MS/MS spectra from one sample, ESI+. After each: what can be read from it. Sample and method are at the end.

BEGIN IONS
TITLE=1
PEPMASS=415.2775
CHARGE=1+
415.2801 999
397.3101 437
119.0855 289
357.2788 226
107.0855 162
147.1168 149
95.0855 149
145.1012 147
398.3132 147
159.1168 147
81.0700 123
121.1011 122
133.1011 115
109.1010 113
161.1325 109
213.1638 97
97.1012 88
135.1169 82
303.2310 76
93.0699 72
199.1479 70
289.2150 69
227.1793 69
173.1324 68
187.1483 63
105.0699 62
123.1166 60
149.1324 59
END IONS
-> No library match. No confident formula. By mass alone: 173.1324 C13H17+, 161.1325 C12H17+, 159.1168 C12H15+, 149.1324 C11H17+, 147.1168 C11H15+, 145.1012 C11H13+, 135.1169 C10H15+, 123.1166 C9H15+, 119.0855 C9H11+, 109.1010 C8H13+, 107.0855 C8H11+, 105.0699 C8H9+, 97.1012 C7H13+, 95.0855 C7H11+, 93.0699 C7H9+, 81.0700 C6H9+. It comes off at 5.0 min.

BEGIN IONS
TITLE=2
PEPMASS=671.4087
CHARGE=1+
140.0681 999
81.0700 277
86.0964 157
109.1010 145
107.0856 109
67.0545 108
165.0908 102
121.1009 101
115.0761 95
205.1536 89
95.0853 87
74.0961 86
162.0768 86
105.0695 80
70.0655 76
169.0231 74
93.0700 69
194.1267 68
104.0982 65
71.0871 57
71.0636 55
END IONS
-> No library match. No confident formula. By mass alone: 115.0761 C6H11O2+, 109.1010 C8H13+, 107.0856 C8H11+, 105.0695 C8H9+, 95.0853 C7H11+, 93.0700 C7H9+, 86.0964 C5H12N+, 81.0700 C6H9+, 74.0961 C4H12N+, 70.0655 C4H8N+, 67.0545 C5H7+. It comes off at 4.9 min.

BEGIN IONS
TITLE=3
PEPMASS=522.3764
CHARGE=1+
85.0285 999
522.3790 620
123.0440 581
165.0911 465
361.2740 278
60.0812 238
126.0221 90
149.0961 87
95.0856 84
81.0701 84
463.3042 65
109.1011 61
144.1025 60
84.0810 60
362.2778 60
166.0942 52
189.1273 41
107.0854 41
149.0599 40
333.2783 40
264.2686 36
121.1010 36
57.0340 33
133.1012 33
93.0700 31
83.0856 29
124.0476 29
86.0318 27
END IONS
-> Ion C30H52NO6+, likely [M+H]+ of C30H51NO6; structure open. Class: Fatty Acyls. (p = 0.83). It comes off at 4.9 min.
Possible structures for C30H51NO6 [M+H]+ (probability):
0.13 C[N+](C)(C)CC(CC(=O)[O-])OC(=O)CCCCCCCCCCCCCCCCc1cc(O)cc(O)c1 (in silico)
0.04 CC(CCCCCCCCCCCCCCc1cc(O)cc(O)c1)C(=O)OC(CC(=O)[O-])C[N+](C)(C)C (in silico)
0.83 other
Annotated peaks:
60.0812: C3H10N+
81.0701: C6H9+
84.0810: C5H10N+
85.0285: C4H5O2+
95.0856: C7H11+
107.0854: C8H11+
109.1011: C8H13+
123.0440: C7H7O2+
144.1025: C7H14NO2+
149.0961: C10H13O+
165.0911: C10H13O2+
189.1273: C13H17O+
361.2740: C23H37O3+
463.3042: C27H43O6+ (loss of C3H9N)
522.3790: C30H52NO6+ precursor

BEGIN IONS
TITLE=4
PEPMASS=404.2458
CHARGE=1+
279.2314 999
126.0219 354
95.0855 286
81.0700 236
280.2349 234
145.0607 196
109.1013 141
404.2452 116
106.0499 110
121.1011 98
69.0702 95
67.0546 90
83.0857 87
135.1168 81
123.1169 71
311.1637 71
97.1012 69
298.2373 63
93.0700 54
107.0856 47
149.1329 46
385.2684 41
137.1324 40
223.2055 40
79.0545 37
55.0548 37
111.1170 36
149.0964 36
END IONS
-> Best ion formula, uncertain: C20H38NO5S+. (p = 0.68). It comes off at 4.9 min.
Annotated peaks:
67.0546: C5H7+
69.0702: C5H9+
81.0700: C6H9+
83.0857: C6H11+
93.0700: C7H9+
95.0855: C7H11+
97.1012: C7H13+
106.0499: C3H8NO3+
107.0856: C8H11+
109.1013: C8H13+
123.1169: C9H15+
126.0219: C2H8NO3S+
135.1168: C10H15+
137.1324: C10H17+
149.1329: C11H17+
279.2314: C18H31O2+
298.2373: C17H32NO3+
404.2452: C20H38NO5S+ precursor

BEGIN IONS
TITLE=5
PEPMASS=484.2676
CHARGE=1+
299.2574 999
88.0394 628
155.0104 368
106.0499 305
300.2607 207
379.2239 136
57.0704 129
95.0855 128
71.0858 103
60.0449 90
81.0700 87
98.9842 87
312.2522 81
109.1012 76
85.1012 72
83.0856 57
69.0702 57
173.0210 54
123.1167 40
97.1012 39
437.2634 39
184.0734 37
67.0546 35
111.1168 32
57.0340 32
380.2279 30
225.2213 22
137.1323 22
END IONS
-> A weak lead: LPS 15:0, C21H42NO9P, [M+H]+. (p = 0.60). It comes off at 5.0 min.
Annotated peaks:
57.0704: C4H9+
60.0449: C2H6NO+
69.0702: C5H9+
71.0858: C5H11+
81.0700: C6H9+
83.0856: C6H11+
85.1012: C6H13+
88.0394: C3H6NO2+
95.0855: C7H11+
98.9842: H4O4P+
106.0499: C3H8NO3+
109.1012: C8H13+
123.1167: C9H15+
155.0104: C3H8O5P+
173.0210: C3H10O6P+
299.2574: C18H35O3+
312.2522: C18H34NO3+
379.2239: C18H36O6P+

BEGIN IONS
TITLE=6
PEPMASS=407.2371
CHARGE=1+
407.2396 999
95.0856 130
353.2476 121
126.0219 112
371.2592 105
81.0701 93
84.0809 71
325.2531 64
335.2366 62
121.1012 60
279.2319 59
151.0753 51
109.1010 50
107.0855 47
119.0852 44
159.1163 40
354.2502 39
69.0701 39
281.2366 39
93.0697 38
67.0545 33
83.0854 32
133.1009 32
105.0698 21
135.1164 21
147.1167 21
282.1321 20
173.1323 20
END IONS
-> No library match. No confident formula. Losses from the precursor: HCl to 371.2592. By mass alone: 173.1323 C13H17+, 159.1163 C12H15+, 147.1167 C11H15+, 135.1164 C10H15+, 119.0852 C9H11+, 109.1010 C8H13+, 107.0855 C8H11+, 105.0698 C8H9+, 95.0856 C7H11+, 93.0697 C7H9+, 84.0809 C5H10N+, 83.0854 C6H11+, 81.0701 C6H9+, 69.0701 C5H9+, 67.0545 C5H7+. It comes off at 4.9 min.

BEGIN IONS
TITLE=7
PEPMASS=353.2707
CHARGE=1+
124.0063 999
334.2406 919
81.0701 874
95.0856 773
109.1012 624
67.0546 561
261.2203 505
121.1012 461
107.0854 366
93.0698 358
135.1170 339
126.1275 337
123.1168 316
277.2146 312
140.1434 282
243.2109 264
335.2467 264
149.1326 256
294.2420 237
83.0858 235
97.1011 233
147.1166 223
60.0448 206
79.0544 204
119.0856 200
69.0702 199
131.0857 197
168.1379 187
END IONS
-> The ion is C21H37O4+. (p = 1.00). It comes off at 4.9 min.
Annotated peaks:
67.0546: C5H7+
69.0702: C5H9+
79.0544: C6H7+
81.0701: C6H9+
83.0858: C6H11+
93.0698: C7H9+
95.0856: C7H11+
97.1011: C7H13+
107.0854: C8H11+
109.1012: C8H13+
119.0856: C9H11+
123.1168: C9H15+
131.0857: C10H11+
135.1170: C10H15+
147.1166: C11H15+
149.1326: C11H17+
243.2109: C18H27+
261.2203: C18H29O+ (loss of C3H8O3)
277.2146: C18H29O2+ (loss of C3H8O2)

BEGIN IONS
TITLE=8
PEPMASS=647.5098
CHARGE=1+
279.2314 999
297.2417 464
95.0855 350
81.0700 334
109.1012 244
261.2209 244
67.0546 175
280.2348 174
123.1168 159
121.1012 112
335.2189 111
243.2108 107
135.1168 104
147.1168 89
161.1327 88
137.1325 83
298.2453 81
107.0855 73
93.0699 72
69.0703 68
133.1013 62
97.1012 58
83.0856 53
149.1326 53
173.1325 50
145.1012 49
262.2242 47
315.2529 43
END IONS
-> Best ion formula, uncertain: C36H71O9+. This ion alone may not settle the call. (p = 0.86). It comes off at 4.9 min.
Annotated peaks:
67.0546: C5H7+
69.0703: C5H9+
81.0700: C6H9+
83.0856: C6H11+
93.0699: C7H9+
95.0855: C7H11+
97.1012: C7H13+
107.0855: C8H11+
109.1012: C8H13+
123.1168: C9H15+
135.1168: C10H15+
137.1325: C10H17+
145.1012: C11H13+
147.1168: C11H15+
149.1326: C11H17+
161.1327: C12H17+
173.1325: C13H17+
243.2108: C18H27+
261.2209: C18H29O+
279.2314: C18H31O2+
297.2417: C18H33O3+
315.2529: C18H35O4+

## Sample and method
Sample origin: Mus musculus
Instrument: Q Exactive
Preparation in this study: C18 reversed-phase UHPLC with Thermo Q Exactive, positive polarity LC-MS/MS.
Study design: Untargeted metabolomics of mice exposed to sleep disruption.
Treatment: sleep disruption (group not specified)
Strain: C57BL/6N
Method: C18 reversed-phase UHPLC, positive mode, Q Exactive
Study: ONR MouseStudy
Tags: Sleep disruption
